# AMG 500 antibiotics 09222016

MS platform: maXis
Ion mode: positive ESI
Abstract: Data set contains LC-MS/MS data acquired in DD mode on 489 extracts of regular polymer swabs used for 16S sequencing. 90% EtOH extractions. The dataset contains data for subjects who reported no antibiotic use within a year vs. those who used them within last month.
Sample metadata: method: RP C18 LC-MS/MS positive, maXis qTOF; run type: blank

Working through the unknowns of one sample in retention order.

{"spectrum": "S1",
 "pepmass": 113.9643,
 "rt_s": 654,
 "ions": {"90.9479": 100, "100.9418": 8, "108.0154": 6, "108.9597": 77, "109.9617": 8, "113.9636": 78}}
Reads as inorganic or metal-containing ion.

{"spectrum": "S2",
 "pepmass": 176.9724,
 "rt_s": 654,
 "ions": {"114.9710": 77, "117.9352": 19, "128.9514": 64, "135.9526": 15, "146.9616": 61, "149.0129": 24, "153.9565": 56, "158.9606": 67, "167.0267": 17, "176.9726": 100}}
Reads as inorganic or metal-containing ion.

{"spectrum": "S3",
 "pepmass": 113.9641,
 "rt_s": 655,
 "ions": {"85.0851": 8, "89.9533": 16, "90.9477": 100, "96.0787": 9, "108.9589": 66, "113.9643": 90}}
Reads as inorganic or metal-containing ion.

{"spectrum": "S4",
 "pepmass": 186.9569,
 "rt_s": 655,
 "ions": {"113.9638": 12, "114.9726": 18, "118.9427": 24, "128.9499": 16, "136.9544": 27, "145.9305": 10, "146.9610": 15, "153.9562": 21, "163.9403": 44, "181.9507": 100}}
Reads as inorganic or metal-containing ion.

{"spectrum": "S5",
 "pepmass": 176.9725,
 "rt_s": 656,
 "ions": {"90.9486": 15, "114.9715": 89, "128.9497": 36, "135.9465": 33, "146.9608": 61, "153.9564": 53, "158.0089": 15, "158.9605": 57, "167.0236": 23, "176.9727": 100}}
Reads as inorganic or metal-containing ion.

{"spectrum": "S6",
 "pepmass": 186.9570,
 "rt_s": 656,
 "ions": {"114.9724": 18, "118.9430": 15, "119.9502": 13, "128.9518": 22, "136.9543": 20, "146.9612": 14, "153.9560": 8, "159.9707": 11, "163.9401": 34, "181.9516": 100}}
Reads as inorganic or metal-containing ion.

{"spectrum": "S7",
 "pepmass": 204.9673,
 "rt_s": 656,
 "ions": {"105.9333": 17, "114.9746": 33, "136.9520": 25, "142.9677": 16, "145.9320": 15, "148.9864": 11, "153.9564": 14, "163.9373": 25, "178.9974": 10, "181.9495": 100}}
Reads as inorganic or metal-containing ion.

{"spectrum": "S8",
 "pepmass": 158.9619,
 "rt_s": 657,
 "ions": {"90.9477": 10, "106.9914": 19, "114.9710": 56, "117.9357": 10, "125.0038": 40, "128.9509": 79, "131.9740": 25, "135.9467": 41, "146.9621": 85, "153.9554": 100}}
Reads as inorganic or metal-containing ion.

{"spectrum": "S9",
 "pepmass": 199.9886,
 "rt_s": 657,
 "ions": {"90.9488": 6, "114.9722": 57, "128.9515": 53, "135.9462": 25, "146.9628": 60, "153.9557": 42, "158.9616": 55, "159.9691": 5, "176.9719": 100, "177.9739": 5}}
Reads as inorganic or metal-containing ion.

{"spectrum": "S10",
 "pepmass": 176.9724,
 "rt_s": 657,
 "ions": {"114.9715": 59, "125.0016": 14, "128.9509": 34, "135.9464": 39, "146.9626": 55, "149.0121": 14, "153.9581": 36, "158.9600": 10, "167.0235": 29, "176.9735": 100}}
Reads as inorganic or metal-containing ion.

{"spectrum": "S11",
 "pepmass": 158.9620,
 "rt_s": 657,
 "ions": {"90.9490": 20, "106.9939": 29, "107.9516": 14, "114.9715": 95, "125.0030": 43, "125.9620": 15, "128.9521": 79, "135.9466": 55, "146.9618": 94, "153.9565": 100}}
Reads as inorganic or metal-containing ion.

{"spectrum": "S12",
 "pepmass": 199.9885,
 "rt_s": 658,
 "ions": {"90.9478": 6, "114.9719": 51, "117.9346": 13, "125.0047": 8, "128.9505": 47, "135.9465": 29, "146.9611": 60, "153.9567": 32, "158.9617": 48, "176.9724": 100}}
Reads as inorganic or metal-containing ion.

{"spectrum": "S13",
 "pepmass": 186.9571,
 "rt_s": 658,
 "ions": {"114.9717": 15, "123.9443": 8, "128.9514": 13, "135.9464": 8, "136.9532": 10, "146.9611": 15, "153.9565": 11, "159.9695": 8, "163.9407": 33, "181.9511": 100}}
Reads as inorganic or metal-containing ion.

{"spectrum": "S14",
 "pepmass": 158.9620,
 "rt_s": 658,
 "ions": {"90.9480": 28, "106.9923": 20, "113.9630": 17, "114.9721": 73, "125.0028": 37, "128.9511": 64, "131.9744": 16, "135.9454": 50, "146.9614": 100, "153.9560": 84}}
Reads as inorganic or metal-containing ion.

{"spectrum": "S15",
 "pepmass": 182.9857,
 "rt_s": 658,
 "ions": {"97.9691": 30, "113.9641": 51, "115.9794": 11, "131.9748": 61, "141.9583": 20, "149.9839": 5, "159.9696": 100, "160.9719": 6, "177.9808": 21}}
Reads as inorganic or metal-containing ion.
